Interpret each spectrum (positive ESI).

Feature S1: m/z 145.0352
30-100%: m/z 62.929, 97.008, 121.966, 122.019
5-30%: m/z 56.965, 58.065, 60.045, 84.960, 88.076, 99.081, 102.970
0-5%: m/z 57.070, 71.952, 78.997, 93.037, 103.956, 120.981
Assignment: No annotation. It comes off at 489 s.

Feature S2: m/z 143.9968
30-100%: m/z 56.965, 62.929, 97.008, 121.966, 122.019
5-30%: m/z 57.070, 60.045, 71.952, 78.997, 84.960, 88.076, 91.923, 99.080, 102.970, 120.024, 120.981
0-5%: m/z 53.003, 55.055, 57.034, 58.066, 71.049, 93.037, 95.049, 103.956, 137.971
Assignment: Reads as inorganic or metal-containing ion. This scan alone may not settle the call. Confidence 0.78. It comes off at 487 s.

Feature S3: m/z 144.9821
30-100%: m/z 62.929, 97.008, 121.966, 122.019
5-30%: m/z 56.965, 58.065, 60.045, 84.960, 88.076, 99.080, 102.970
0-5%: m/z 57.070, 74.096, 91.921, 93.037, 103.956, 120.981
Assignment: Unknown. It comes off at 486 s.

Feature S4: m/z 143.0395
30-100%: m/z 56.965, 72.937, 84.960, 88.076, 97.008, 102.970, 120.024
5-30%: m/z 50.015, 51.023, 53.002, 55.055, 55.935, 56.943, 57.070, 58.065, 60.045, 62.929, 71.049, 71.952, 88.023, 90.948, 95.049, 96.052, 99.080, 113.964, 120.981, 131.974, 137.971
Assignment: Unassigned. It comes off at 484 s.

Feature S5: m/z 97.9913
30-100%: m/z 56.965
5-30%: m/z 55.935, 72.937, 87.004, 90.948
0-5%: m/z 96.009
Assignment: Reads as inorganic or metal-containing ion. Confidence 0.80. It comes off at 492 s.

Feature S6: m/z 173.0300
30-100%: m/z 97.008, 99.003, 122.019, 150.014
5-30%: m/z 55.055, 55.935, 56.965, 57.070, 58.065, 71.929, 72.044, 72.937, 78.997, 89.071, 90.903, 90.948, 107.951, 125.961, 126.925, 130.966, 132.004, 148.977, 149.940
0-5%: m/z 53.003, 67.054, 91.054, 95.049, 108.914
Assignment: Unknown. It comes off at 484 s.

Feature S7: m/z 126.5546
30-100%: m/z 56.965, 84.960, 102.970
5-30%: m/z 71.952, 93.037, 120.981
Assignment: Reads as inorganic or metal-containing ion. Confidence 0.80. It comes off at 492 s.

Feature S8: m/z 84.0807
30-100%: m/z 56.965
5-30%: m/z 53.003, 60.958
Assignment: Reads as inorganic or metal-containing ion. This scan alone may not settle the call. Confidence 0.78. It comes off at 491 s.

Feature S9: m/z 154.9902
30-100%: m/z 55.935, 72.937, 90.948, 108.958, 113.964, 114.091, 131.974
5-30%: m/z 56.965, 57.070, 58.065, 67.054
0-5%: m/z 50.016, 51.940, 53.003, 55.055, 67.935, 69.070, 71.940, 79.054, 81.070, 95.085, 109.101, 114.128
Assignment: Reads as inorganic or metal-containing ion. Confidence 0.80. It comes off at 486 s.

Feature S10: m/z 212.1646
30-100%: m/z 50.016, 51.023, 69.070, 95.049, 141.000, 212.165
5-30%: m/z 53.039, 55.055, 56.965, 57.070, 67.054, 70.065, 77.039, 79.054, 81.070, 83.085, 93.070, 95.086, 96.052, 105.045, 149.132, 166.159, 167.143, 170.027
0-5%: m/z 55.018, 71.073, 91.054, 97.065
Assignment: The ion is C12H22NO2+. This scan alone may not settle the call. Confidence 0.97. It comes off at 490 s.
Peaks:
50.016: C4H2+•
51.023: C4H3+
53.039: C4H5+
55.018: C3H3O+
55.055: C4H7+
57.070: C4H9+
67.054: C5H7+
69.070: C5H9+
70.065: C4H8N+
77.039: C6H5+
79.054: C6H7+
81.070: C6H9+
83.085: C6H11+
91.054: C7H7+
93.070: C7H9+
95.049: C6H7O+
95.086: C7H11+
97.065: C6H9O+
149.132: C11H17+
166.159: C11H20N+
167.143: C11H19O+
212.165: C12H22NO2+ precursor

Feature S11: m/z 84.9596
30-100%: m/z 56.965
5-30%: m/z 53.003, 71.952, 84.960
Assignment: Reads as inorganic or metal-containing ion. This scan alone may not settle the call. Confidence 0.78. It comes off at 487 s.

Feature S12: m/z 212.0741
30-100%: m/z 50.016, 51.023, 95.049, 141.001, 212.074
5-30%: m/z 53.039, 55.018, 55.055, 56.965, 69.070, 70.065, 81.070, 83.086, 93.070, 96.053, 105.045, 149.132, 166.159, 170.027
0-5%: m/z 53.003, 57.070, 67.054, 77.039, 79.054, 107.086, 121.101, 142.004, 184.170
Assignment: Best ion formula, uncertain: C10H14NO2S+. Confidence 0.54. It comes off at 490 s.
Peaks:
50.016: C4H2+•
51.023: C4H3+
53.039: C4H5+
55.018: C3H3O+
55.055: C4H7+
57.070: C4H9+
67.054: C5H7+
69.070: C5H9+
70.065: C4H8N+
77.039: C6H5+
79.054: C6H7+
81.070: C6H9+
83.086: C6H11+
93.070: C7H9+
95.049: C6H7O+
141.001: C6H5O2S+
170.027: C7H8NO2S+
212.074: C10H14NO2S+ precursor
Candidates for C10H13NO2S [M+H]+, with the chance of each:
1-(benzenesulfonyl)pyrrolidine, O=S(=O)(c1ccccc1)N1CCCC1 (0.45)
not listed (0.55)

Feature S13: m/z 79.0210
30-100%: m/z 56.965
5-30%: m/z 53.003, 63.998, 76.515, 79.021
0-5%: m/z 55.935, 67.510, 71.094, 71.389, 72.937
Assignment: The ion is C2H7OS+. Much of the strong signal is not assigned to this ion. It comes off at 485 s.

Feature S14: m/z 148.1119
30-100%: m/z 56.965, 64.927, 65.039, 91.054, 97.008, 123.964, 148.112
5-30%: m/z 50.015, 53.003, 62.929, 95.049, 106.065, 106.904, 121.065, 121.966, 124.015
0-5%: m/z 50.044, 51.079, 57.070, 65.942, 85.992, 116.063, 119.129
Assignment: Best ion formula, uncertain: C10H14N+. Possibly formed in the source. Much of the strong signal is not assigned to this ion. It comes off at 484 s.

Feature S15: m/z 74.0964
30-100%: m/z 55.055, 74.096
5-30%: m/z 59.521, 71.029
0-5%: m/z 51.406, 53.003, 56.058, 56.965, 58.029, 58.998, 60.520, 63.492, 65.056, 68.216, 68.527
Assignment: Best ion formula, uncertain: C4H12N+. It comes off at 492 s.

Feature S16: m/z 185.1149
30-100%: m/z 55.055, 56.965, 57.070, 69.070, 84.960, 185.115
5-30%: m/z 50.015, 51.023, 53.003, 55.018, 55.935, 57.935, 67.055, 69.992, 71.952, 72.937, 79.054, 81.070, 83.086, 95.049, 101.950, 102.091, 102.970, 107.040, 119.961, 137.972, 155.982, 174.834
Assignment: Best ion formula, uncertain: C8H18NaO3+. This scan alone may not settle the call. Confidence 0.73. It comes off at 489 s.
Peaks:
51.023: C4H3+
55.018: C3H3O+
55.055: C4H7+
57.070: C4H9+
67.055: C5H7+
69.070: C5H9+
79.054: C6H7+
81.070: C6H9+
83.086: C6H11+
185.115: C8H18NaO3+ precursor

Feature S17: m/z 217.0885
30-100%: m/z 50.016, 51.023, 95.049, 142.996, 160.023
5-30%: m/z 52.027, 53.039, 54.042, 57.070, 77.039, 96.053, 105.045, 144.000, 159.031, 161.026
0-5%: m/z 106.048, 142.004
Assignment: By mass alone: 57.070 C4H9+, 53.039 C4H5+, 51.023 C4H3+. It comes off at 485 s.

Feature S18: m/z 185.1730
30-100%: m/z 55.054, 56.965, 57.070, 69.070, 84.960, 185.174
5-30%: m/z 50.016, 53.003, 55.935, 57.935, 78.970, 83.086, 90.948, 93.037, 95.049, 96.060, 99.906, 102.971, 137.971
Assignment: Best ion formula, uncertain: C11H22NO+. The selected precursor is its M+1 isotope peak. Confidence 0.69. It comes off at 484 s.

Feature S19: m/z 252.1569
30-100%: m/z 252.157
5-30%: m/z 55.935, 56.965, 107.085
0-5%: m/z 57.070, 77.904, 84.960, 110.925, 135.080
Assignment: Best ion formula, uncertain: C12H23NNaO3+. This ion alone may not settle the call. It comes off at 491 s.

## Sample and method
Organism or sample type: Homo sapiens
Mass spectrometer: Q Exactive
Study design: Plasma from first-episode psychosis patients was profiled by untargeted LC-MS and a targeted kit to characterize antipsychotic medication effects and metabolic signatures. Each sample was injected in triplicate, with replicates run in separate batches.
Material: plasma
Clinical group: first episode psychosis
Title: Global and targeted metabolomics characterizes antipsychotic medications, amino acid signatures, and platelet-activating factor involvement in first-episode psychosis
